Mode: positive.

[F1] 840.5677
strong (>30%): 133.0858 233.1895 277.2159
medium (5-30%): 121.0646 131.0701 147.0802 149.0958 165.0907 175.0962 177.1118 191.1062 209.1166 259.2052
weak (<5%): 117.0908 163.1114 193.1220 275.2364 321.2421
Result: [M+NH4]+ of C42H78O15; a weak lead is Triton X-100.14, CC(C)(C)CC(C)(C)c1ccc(OCCOCCOCCOCCOCCOCCOCCOCCOCCOCCOCCOCCOCCOCCO)cc1 or something close to it. RT 817 s.
Annotated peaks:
- 277.2159 C18H29O2+
- 275.2364 C19H31O+
- 259.2052 C18H27O+
- 233.1895 C16H25O+
- 209.1166 C12H17O3+
- 193.1220 C12H17O2+
- 191.1062 C12H15O2+
- 177.1118 C8H17O4+
- 175.0962 C8H15O4+
- 165.0907 C10H13O2+
- 149.0958 C10H13O+
- 147.0802 C10H11O+
- 133.0858 C6H13O3+
- 131.0701 C6H11O3+
- 121.0646 C8H9O+
- 117.0908 C6H13O2+
Candidates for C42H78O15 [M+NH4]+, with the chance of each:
- 0.27 Triton X-100.14, CC(C)(C)CC(C)(C)c1ccc(OCCOCCOCCOCCOCCOCCOCCOCCOCCOCCOCCOCCOCCOCCO)cc1
- 0.15 CCCCCCCCc1ccc(OCCOCCOCCOCCOCCOCCOCCOCCOCCOCCOCCOCCOCCOCCO)cc1
- 0.58 other

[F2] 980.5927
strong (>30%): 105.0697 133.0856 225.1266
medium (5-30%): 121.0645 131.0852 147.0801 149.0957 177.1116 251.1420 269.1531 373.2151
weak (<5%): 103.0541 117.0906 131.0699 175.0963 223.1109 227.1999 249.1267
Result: Small ions: 131.0852 C10H11+, 105.0697 C8H9+. No formula scored well. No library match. RT 820 s.

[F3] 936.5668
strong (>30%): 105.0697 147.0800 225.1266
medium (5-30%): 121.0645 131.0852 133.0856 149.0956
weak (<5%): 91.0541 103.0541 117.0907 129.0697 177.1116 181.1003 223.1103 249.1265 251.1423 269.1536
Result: Small ions: 131.0852 C10H11+, 105.0697 C8H9+. No formula scored well. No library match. RT 821 s.

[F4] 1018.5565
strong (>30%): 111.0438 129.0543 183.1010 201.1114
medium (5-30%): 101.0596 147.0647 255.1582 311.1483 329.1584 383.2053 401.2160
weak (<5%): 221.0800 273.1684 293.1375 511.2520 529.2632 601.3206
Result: C50H84NO20+; most likely C50H80O20 as [M+NH4]+. No structure assigned. RT 824 s.
Annotated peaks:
- 401.2160 C20H33O8+
- 383.2053 C20H31O7+
- 329.1584 C16H25O7+
- 311.1483 C16H23O6+
- 255.1582 C14H23O4+
- 221.0800 C12H13O4+
- 201.1114 C10H17O4+
- 183.1010 C10H15O3+
- 147.0647 C6H11O4+
- 129.0543 C6H9O3+
- 111.0438 C6H7O2+
- 101.0596 C5H9O2+
Candidates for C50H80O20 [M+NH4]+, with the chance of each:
- 0.13 O=C1CCCCC(=O)OCCCCOC(=O)CCCCC(=O)OCCCCOC(=O)CCCCC(=O)OCCCCOC(=O)CCCCC(=O)OCCCCOC(=O)CCCCC(=O)OCCCCO1
- 0.87 other

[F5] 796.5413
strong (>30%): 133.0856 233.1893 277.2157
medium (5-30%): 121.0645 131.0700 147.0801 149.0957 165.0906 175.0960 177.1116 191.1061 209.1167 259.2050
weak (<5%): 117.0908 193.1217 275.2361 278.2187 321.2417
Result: [M+NH4]+ of C40H74O14; a weak lead is Triton X-100.13, CC(C)(C)CC(C)(C)c1ccc(OCCOCCOCCOCCOCCOCCOCCOCCOCCOCCOCCOCCOCCO)cc1 or something close to it. RT 828 s.
Annotated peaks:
- 321.2417 C20H33O3+
- 277.2157 C18H29O2+
- 259.2050 C18H27O+
- 233.1893 C16H25O+
- 209.1167 C12H17O3+
- 191.1061 C12H15O2+
- 177.1116 C8H17O4+
- 175.0960 C8H15O4+
- 165.0906 C10H13O2+
- 149.0957 C10H13O+
- 147.0801 C10H11O+
- 133.0856 C6H13O3+
- 131.0700 C6H11O3+
- 121.0645 C8H9O+
- 117.0908 C6H13O2+
Candidates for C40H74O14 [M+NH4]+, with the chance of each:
- 0.28 Triton X-100.13, CC(C)(C)CC(C)(C)c1ccc(OCCOCCOCCOCCOCCOCCOCCOCCOCCOCCOCCOCCOCCO)cc1
- 0.13 CCCCCCCCc1ccc(OCCOCCOCCOCCOCCOCCOCCOCCOCCOCCOCCOCCOCCO)cc1
- 0.59 other

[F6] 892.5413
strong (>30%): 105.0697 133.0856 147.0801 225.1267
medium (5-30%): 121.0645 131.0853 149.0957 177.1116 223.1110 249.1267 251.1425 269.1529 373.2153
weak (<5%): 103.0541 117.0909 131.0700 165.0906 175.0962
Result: Ion formula probably C48H78NO14+. RT 830 s.
Annotated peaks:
- 373.2153 C26H29O2+
- 269.1529 C18H21O2+
- 251.1425 C18H19O+
- 249.1267 C18H17O+
- 225.1267 C16H17O+
- 223.1110 C16H15O+
- 149.0957 C10H13O+
- 147.0801 C10H11O+
- 131.0853 C10H11+
- 131.0700 C6H11O3+
- 121.0645 C8H9O+
- 105.0697 C8H9+
Candidates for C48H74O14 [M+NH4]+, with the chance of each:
- 0.16 CC(c1ccccc1)c1ccc(OCCOCCOCCOCCOCCOCCOCCOCCOCCOCCOCCOCCOCCO)c(C(C)c2ccccc2)c1
- 0.84 other

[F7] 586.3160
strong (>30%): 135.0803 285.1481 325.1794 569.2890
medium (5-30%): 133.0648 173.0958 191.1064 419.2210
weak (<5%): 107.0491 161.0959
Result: [M+NH4]+ of C36H40O6; a weak lead is CC(C)(c1ccc(O)cc1)c1ccc(OCC(O)COc2ccc(C(C)(C)c3ccc(OCC4CO4)cc3)cc2)cc1 or something close to it. Likely class: Benzene and substituted derivatives. RT 836 s.
Annotated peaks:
- 569.2890 C36H41O6+
- 419.2210 C27H31O4+
- 325.1794 C21H25O3+
- 285.1481 C18H21O3+
- 191.1064 C12H15O2+
- 173.0958 C12H13O+
- 135.0803 C9H11O+
- 133.0648 C9H9O+
- 107.0491 C7H7O+
Candidates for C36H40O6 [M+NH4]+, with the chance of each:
- 0.22 CC(C)(c1ccc(O)cc1)c1ccc(OCC(O)COc2ccc(C(C)(C)c3ccc(OCC4CO4)cc3)cc2)cc1
- 0.22 CC1(C)c2ccc(cc2)OCC(O)COc2ccc(cc2)C(C)(C)c2ccc(cc2)OCC(O)COc2ccc1cc2
- 0.56 other

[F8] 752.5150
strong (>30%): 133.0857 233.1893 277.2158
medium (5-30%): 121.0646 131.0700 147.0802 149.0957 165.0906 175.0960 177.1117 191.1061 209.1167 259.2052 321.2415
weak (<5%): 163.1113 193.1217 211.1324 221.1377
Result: [M+NH4]+ of C38H70O13; a weak lead is CC(C)(C)CC(C)(C)c1ccc(OCCOCCOCCOCCOCCOCCOCCOCCOCCOCCOCCOCCO)cc1 or something close to it. RT 840 s.
Annotated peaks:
- 321.2415 C20H33O3+
- 277.2158 C18H29O2+
- 259.2052 C18H27O+
- 233.1893 C16H25O+
- 209.1167 C12H17O3+
- 191.1061 C12H15O2+
- 177.1117 C8H17O4+
- 175.0960 C8H15O4+
- 165.0906 C10H13O2+
- 149.0957 C10H13O+
- 147.0802 C10H11O+
- 133.0857 C6H13O3+
- 131.0700 C6H11O3+
- 121.0646 C8H9O+
Candidates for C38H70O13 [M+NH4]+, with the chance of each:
- 0.25 CC(C)(C)CC(C)(C)c1ccc(OCCOCCOCCOCCOCCOCCOCCOCCOCCOCCOCCOCCO)cc1
- 0.17 CCCCCCCCc1ccc(OCCOCCOCCOCCOCCOCCOCCOCCOCCOCCOCCOCCO)cc1
- 0.58 other

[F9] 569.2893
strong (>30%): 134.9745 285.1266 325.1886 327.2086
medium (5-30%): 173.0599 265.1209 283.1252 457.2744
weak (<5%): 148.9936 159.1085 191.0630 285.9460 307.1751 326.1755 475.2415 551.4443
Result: Ion formula probably C36H41O6+. Likely class: Benzene and substituted derivatives. A better scan would help confirm this. RT 841 s.
Annotated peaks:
- 457.2744 C31H37O3+
- 327.2086 C25H27+
- 285.1266 C21H17O+
- 265.1209 C18H17O2+
- 173.0599 C11H9O2+

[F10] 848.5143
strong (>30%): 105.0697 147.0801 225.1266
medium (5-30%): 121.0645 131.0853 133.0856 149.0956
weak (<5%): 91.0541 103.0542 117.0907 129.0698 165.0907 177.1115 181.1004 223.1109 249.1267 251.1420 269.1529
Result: Small ions: 131.0853 C10H11+, 105.0697 C8H9+. No formula scored well. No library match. RT 844 s.

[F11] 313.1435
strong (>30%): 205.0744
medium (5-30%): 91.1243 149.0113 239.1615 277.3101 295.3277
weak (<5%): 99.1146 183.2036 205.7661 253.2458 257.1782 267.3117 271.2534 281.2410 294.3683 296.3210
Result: Composition C19H21O4+; not identified further. A better scan would help confirm this. Some main peaks are unassigned, so the spectrum may be mixed. RT 850 s.

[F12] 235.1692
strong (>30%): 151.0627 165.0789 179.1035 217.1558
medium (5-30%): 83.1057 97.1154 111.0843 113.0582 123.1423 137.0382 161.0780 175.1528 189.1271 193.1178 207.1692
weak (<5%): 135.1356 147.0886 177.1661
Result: Ion formula probably C15H23O2+. Some main peaks are unassigned, so the spectrum may be mixed. RT 853 s.

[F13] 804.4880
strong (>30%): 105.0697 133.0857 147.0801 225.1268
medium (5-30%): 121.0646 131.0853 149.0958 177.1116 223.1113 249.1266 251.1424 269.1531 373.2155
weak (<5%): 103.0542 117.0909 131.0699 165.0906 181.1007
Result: Small ions: 131.0853 C10H11+, 105.0697 C8H9+. No formula scored well. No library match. RT 856 s.

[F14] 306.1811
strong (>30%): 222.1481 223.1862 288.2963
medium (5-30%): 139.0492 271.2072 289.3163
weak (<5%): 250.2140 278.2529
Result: Ion formula probably C16H24N3O3+. A better scan would help confirm this. RT 861 s.

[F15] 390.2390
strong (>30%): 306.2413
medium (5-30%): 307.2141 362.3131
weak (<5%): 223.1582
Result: Formula candidates: C21H32N3O4+ 0.08. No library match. RT 862 s.

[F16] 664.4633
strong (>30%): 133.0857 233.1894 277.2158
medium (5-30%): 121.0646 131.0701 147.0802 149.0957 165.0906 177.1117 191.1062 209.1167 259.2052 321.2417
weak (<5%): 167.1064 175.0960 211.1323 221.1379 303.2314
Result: [M+NH4]+ of C34H62O11; a weak lead is Oxtoxynol-10, CC(C)(C)CC(C)(C)c1ccc(OCCOCCOCCOCCOCCOCCOCCOCCOCCOCCO)cc1 or something close to it. Likely class: Benzene and substituted derivatives. RT 862 s.
Annotated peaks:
- 321.2417 C20H33O3+
- 277.2158 C18H29O2+
- 259.2052 C18H27O+
- 233.1894 C16H25O+
- 221.1379 C10H21O5+
- 209.1167 C12H17O3+
- 191.1062 C12H15O2+
- 177.1117 C8H17O4+
- 175.0960 C8H15O4+
- 167.1064 C10H15O2+
- 165.0906 C10H13O2+
- 149.0957 C10H13O+
- 147.0802 C10H11O+
- 133.0857 C6H13O3+
- 131.0701 C6H11O3+
- 121.0646 C8H9O+
Candidates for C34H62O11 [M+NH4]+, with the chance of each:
- 0.29 Oxtoxynol-10, CC(C)(C)CC(C)(C)c1ccc(OCCOCCOCCOCCOCCOCCOCCOCCOCCOCCO)cc1
- 0.09 CCCCCCCCc1ccc(OCCOCCOCCOCCOCCOCCOCCOCCOCCOCCO)cc1
- 0.03 CCCCCC(C)(C)c1ccc(OCCOCCOCCOCCOCCOCCOCCOCCOCCOCCO)cc1
- 0.59 other

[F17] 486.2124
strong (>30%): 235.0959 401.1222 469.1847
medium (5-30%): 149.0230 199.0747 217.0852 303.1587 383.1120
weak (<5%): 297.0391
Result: C26H32NO8+; most likely C26H28O8 as [M+NH4]+. No structure assigned. RT 863 s.
Annotated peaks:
- 469.1847 C26H29O8+
- 401.1222 C21H21O8+
- 383.1120 C21H19O7+
- 303.1587 C18H23O4+
- 235.0959 C13H15O4+
- 217.0852 C13H13O3+
- 199.0747 C13H11O2+
- 149.0230 C8H5O3+
Candidates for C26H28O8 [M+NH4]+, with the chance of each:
- 0.17 CC1(C)COC(=O)c2cccc(c2)C(=O)OCC(C)(C)COC(=O)c2cccc(c2)C(=O)OC1
- 0.16 CC1(C)COC(=O)c2ccc(cc2)C(=O)OCC(C)(C)COC(=O)c2ccc(cc2)C(=O)OC1
- 0.15 O=C1OCCCCCOC(=O)c2ccc(cc2)C(=O)OCCCCCOC(=O)c2ccc1cc2
- 0.04 CC1(C)COC(=O)c2ccccc2C(=O)OCC(C)(C)COC(=O)c2ccccc2C(=O)OC1
- 0.48 other

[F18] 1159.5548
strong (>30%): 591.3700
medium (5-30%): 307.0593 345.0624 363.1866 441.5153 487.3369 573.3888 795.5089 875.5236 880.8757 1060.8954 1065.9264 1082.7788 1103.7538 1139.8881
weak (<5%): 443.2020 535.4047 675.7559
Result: Ion formula probably C72H80NaO12+. Another ion of the same compound would help confirm this. RT 867 s.

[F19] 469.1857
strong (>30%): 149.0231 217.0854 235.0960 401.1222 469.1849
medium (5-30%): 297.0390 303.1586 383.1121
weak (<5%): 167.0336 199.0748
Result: Ion formula probably C26H29O8+. RT 868 s.
Annotated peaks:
- 469.1849 C26H29O8+ (precursor)
- 401.1222 C21H21O8+
- 383.1121 C21H19O7+
- 303.1586 C18H23O4+
- 297.0390 C16H9O6+
- 235.0960 C13H15O4+
- 217.0854 C13H13O3+
- 199.0748 C13H11O2+
- 149.0231 C8H5O3+

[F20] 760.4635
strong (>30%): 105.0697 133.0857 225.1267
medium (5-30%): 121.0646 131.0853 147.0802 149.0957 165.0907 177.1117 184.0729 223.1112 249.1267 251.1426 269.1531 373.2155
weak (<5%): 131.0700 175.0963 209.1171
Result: Small ions: 131.0853 C10H11+, 105.0697 C8H9+. No formula scored well. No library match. RT 871 s.

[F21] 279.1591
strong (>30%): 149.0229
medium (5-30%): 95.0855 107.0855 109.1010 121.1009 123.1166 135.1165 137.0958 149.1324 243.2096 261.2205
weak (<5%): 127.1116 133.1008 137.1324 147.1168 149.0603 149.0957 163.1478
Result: C16H23O4+; most likely C16H22O4 as [M+H]+. No structure assigned. Likely class: Benzene and substituted derivatives. RT 873 s.
Annotated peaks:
- 163.1478 C12H19+
- 149.1324 C11H17+
- 149.0957 C10H13O+
- 149.0603 C9H9O2+
- 149.0229 C8H5O3+
- 147.1168 C11H15+
- 137.1324 C10H17+
- 137.0958 C9H13O+
- 135.1165 C10H15+
- 133.1008 C10H13+
- 127.1116 C8H15O+
- 123.1166 C9H15+
- 121.1009 C9H13+
- 109.1010 C8H13+
- 107.0855 C8H11+
- 95.0855 C7H11+
Candidates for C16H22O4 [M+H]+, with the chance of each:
- 0.20 Dibutyl phthalate, CCCCOC(=O)c1ccccc1C(=O)OCCCC
- 0.11 Diisobutyl phthalate, CC(C)COC(=O)c1ccccc1C(=O)OCC(C)C
- 0.06 MEHP, CCCCC(CC)COC(=O)c1ccccc1C(=O)O
- 0.04 Octyl hydrogen phthalate, CCCCCCCCOC(=O)c1ccccc1C(=O)O
- 0.59 other

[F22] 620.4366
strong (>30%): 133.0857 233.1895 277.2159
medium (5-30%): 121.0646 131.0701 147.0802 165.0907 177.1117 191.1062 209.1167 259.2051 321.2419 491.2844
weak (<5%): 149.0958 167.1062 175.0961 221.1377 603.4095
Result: [M+NH4]+ of C32H58O10; a weak lead is CCCCCCCCc1ccc(OCCOCCOCCOCCOCCOCCOCCOCCOCCO)cc1 or something close to it. Likely class: Benzene and substituted derivatives. RT 875 s.
Annotated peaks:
- 603.4095 C32H59O10+
- 491.2844 C24H43O10+
- 321.2419 C20H33O3+
- 277.2159 C18H29O2+
- 259.2051 C18H27O+
- 233.1895 C16H25O+
- 221.1377 C10H21O5+
- 209.1167 C12H17O3+
- 191.1062 C12H15O2+
- 177.1117 C8H17O4+
- 165.0907 C10H13O2+
- 149.0958 C10H13O+
- 147.0802 C10H11O+
- 133.0857 C6H13O3+
- 131.0701 C6H11O3+
- 121.0646 C8H9O+
Candidates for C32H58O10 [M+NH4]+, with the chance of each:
- 0.30 Igepal CA, CC(C)(C)CC(C)(C)c1ccc(OCCOCCOCCOCCOCCOCCOCCOCCOCCO)cc1
- 0.14 CCCCCCCCc1ccc(OCCOCCOCCOCCOCCOCCOCCOCCOCCO)cc1
- 0.56 other

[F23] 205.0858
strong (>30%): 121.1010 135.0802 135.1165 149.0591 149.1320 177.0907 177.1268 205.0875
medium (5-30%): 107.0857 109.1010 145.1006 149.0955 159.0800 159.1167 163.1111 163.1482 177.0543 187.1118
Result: Ion formula probably C12H13O3+. RT 876 s.

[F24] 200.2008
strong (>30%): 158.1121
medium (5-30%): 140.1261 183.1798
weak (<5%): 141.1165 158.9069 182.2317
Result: Ion formula probably C12H26NO+. Some main peaks are unassigned, so the spectrum may be mixed. RT 883 s.

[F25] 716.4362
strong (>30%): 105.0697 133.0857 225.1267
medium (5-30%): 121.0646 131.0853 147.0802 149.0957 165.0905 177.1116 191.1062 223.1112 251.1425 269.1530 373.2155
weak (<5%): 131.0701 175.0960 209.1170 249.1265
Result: Small ions: 131.0853 C10H11+, 105.0697 C8H9+. Formula candidates: C40H62NO10+ 0.14. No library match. RT 888 s.

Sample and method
Sample origin: Homo sapiens
Acquired on: LTQ Orbitrap Velos
This injection: method: lipidomics LC-MS/MS, HSST3 column, positive mode; time: 12 h; treatment: icMERS-CoV infection; material: primary lung fibroblasts
Project: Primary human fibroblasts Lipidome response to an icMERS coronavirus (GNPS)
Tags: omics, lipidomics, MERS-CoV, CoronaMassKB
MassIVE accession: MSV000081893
